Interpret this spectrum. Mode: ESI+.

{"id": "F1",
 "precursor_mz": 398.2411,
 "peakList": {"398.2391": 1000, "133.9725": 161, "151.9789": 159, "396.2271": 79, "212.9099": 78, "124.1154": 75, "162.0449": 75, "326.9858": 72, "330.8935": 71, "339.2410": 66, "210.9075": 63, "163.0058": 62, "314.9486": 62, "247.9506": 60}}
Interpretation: Tentative composition C21H33N3NaO3+. Another ion of the same compound would help confirm this. Retention 321 s.

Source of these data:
Source: Bacillus subtilis
MS platform: maXis
Study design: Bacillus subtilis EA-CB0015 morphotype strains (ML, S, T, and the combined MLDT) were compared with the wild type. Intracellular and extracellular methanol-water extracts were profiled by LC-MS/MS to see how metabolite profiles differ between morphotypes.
Genotype: morphotype T
Strain: EA-CB0015
Project: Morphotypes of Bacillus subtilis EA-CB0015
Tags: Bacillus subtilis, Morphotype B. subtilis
